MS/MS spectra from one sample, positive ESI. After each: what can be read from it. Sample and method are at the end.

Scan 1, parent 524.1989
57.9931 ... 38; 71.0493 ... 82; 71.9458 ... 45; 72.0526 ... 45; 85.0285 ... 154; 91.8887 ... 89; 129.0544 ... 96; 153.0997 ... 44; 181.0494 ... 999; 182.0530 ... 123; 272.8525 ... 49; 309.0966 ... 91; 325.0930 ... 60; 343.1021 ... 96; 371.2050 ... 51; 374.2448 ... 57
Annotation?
Likely formula C21H30O14 ([M+NH4]+, ion C21H34NO14+). (p = 0.78). Retention 2.0 min.
Fragment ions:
- m/z 71.0493 C4H7O+
- m/z 85.0285 C4H5O2+
- m/z 129.0544 C6H9O3+
- m/z 181.0494 C9H9O4+
- m/z 343.1021 C15H19O9+
- m/z 371.2050 C19H31O7+

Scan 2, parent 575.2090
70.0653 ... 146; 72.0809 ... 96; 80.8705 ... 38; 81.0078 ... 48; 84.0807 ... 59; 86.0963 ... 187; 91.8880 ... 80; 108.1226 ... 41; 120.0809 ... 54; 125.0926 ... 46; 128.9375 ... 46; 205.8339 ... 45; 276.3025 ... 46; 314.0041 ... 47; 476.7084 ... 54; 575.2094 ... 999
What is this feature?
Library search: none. No formula scored well. By mass alone: 120.0809 C8H10N+, 86.0963 C5H12N+, 84.0807 C5H10N+, 72.0809 C4H10N+, 70.0653 C4H8N+. Retention 2.8 min.

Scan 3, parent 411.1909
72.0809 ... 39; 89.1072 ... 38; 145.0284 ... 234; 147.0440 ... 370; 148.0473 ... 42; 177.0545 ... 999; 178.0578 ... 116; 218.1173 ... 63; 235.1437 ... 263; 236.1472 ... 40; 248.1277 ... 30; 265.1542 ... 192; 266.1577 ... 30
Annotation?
[M+H]+ of C23H26N2O5, probably COc1cc(C=CC(=O)NCCCCNC(=O)C=Cc2ccc(O)cc2)ccc1O. Class: Cinnamic acids and derivatives. (p = 0.72). Retention 3.3 min.
Fragment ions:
- m/z 145.0284 C9H5O2+
- m/z 147.0440 C9H7O2+ coumaroyl acylium
- m/z 177.0545 C10H9O3+ feruloyl acylium
- m/z 218.1173 C13H16NO2+
- m/z 235.1437 C13H19N2O2+
- m/z 265.1542 C14H21N2O3+
Candidates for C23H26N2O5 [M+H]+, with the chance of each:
- 0.72 COc1cc(C=CC(=O)NCCCCNC(=O)C=Cc2ccc(O)cc2)ccc1O
- 0.04 Coumaroyl feruloylputrescine, COc1cc(C=CC(=O)N(CCCCN)C(=O)C=Cc2ccc(O)cc2)ccc1O
- 0.24 not listed

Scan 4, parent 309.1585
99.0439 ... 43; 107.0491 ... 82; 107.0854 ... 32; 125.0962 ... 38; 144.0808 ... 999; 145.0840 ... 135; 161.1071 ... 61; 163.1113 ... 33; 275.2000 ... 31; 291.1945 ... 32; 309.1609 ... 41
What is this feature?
Likely formula C19H20N2O2 ([M+H]+, ion C19H21N2O2+). (p = 0.73). Retention 3.8 min.
Fragment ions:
- m/z 99.0439 C5H7O2+
- m/z 107.0491 C7H7O+
- m/z 144.0808 C10H10N+
- m/z 161.1071 C10H13N2+
- m/z 309.1609 C19H21N2O2+ (precursor)

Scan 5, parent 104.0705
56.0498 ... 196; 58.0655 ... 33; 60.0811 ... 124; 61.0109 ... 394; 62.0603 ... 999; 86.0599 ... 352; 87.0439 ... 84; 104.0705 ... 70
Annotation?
[M+H]+ of C4H9NO2, probably N-(2-Hydroxyethyl)acetamide, CC(=O)NCCO. (p = 0.72). Retention 0.3 min.
Fragment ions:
- m/z 56.0498 C3H6N+
- m/z 60.0811 C3H10N+
- m/z 62.0603 C2H8NO+
- m/z 86.0599 C4H8NO+
- m/z 87.0439 C4H7O2+
- m/z 104.0705 C4H10NO2+ (precursor)
Candidates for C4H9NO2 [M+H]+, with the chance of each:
- 0.72 N-(2-Hydroxyethyl)acetamide, CC(=O)NCCO
- 0.04 2-aminoethyl Acetate, CC(=O)OCCN
- 0.24 not listed

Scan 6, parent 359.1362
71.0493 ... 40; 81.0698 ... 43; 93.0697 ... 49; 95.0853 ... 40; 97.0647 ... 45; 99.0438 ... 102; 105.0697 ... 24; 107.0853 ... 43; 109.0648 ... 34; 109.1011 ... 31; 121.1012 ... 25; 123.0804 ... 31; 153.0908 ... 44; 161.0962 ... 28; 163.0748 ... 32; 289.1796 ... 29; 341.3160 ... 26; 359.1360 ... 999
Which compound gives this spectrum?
[M+Na]+ of C20H20N2O3, probably COc1cc(C=CC(=O)NCCc2c[nH]c3ccccc23)ccc1O. This ion alone may not settle the call. (p = 0.71). Retention 4.0 min.
Fragment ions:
- m/z 71.0493 C4H7O+
- m/z 81.0698 C6H9+
- m/z 93.0697 C7H9+
- m/z 95.0853 C7H11+
- m/z 97.0647 C6H9O+
- m/z 99.0438 C5H7O2+
- m/z 105.0697 C8H9+
- m/z 107.0853 C8H11+
- m/z 109.0648 C7H9O+
- m/z 109.1011 C8H13+
- m/z 121.1012 C9H13+
- m/z 123.0804 C8H11O+
- m/z 153.0908 C9H13O2+
- m/z 161.0962 C11H13O+
- m/z 163.0748 C10H11O2+
- m/z 359.1360 C20H20N2NaO3+ (precursor)

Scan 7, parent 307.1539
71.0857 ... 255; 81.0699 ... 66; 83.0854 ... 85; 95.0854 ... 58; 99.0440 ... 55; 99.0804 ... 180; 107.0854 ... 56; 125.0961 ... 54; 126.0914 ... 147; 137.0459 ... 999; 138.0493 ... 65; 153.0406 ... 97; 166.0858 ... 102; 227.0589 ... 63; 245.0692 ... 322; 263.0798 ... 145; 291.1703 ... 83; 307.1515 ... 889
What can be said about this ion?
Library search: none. No formula scored well. By mass alone: 137.0459 C5H5N4O+, 126.0914 C7H12NO+, 125.0961 C8H13O+, 107.0854 C8H11+, 99.0804 C6H11O+, 99.0440 C5H7O2+, 95.0854 C7H11+, 83.0854 C6H11+, 81.0699 C6H9+, 71.0857 C5H11+. Retention 3.0 min.

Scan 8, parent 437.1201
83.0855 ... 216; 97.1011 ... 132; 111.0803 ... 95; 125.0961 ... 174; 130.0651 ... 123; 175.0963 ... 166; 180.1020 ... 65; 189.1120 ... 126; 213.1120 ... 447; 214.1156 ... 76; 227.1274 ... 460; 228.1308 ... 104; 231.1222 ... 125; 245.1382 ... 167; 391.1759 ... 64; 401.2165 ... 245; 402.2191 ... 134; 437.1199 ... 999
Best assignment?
Tentative composition C22H22NaO8+. This ion alone may not settle the call. Retention 3.9 min.

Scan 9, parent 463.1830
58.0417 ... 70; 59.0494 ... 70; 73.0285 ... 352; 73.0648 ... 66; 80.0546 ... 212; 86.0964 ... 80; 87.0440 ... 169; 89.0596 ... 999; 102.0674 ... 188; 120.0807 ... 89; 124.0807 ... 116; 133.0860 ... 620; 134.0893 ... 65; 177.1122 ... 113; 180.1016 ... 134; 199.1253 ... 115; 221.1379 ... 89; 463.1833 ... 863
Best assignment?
[M+Na]+ of C24H28N2O6, probably Diferuloyl putrescine, COc1cc(C=CC(=O)NCCCCNC(=O)C=Cc2ccc(O)c(OC)c2)ccc1O. Class: Cinnamic acids and derivatives. This ion alone may not settle the call. (p = 0.89). Retention 3.3 min.
Fragment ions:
- m/z 59.0494 C3H7O+
- m/z 73.0285 C3H5O2+
- m/z 73.0648 C4H9O+
- m/z 86.0964 C5H12N+
- m/z 87.0440 C4H7O2+
- m/z 120.0807 C8H10N+
- m/z 180.1016 C10H14NO2+
- m/z 463.1833 C24H28N2NaO6+ (precursor)

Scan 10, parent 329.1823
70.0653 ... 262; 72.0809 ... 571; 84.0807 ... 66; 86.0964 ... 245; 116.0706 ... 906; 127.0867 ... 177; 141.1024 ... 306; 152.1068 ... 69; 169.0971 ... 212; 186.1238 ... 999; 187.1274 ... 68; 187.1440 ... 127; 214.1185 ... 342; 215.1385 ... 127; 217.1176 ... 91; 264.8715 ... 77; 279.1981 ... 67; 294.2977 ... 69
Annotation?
[M+H]+ of C14H24N4O5; a weak lead is Asn-Val-Pro, CC(C)C(NC(=O)C(N)CC(N)=O)C(=O)N1CCCC1C(=O)O or something close to it. (p = 0.59). Retention 1.0 min.
Fragment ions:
- m/z 70.0653 C4H8N+
- m/z 72.0809 C4H10N+
- m/z 84.0807 C5H10N+
- m/z 86.0964 C5H12N+
- m/z 116.0706 C5H10NO2+
- m/z 127.0867 C6H11N2O+
- m/z 141.1024 C7H13N2O+
- m/z 152.1068 C9H14NO+
- m/z 169.0971 C8H13N2O2+
- m/z 186.1238 C8H16N3O2+
- m/z 187.1440 C9H19N2O2+
- m/z 214.1185 C9H16N3O3+
- m/z 215.1385 C10H19N2O3+
- m/z 217.1176 C9H17N2O4+
Candidates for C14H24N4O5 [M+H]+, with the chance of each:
- 0.59 Asn-Val-Pro, CC(C)C(NC(=O)C(N)CC(N)=O)C(=O)N1CCCC1C(=O)O
- 0.41 not listed

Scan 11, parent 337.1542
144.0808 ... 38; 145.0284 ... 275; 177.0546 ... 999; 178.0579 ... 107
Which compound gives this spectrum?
[M+H]+ of C20H20N2O3, probably COc1cc(C=CC(=O)NCCc2c[nH]c3ccccc23)ccc1O. (p = 0.76). Retention 4.0 min.
Fragment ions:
- m/z 145.0284 C9H5O2+
- m/z 177.0546 C10H9O3+ feruloyl acylium
Candidates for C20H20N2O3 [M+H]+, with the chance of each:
- 0.76 COc1cc(C=CC(=O)NCCc2c[nH]c3ccccc23)ccc1O
- 0.24 not listed

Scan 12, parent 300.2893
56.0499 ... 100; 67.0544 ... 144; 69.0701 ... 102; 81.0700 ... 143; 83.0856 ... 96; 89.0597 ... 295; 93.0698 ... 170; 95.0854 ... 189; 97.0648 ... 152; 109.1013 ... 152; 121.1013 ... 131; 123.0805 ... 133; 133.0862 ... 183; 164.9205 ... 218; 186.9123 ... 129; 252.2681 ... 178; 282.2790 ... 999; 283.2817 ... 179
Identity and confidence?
Likely formula C18H37NO2 ([M+H]+, ion C18H38NO2+). (p = 0.82). Retention 4.8 min.
Fragment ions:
- m/z 56.0499 C3H6N+
- m/z 67.0544 C5H7+
- m/z 69.0701 C5H9+
- m/z 81.0700 C6H9+
- m/z 83.0856 C6H11+
- m/z 93.0698 C7H9+
- m/z 95.0854 C7H11+
- m/z 97.0648 C6H9O+
- m/z 109.1013 C8H13+
- m/z 121.1013 C9H13+
- m/z 123.0805 C8H11O+
- m/z 252.2681 C17H34N+
- m/z 282.2790 C18H36NO+
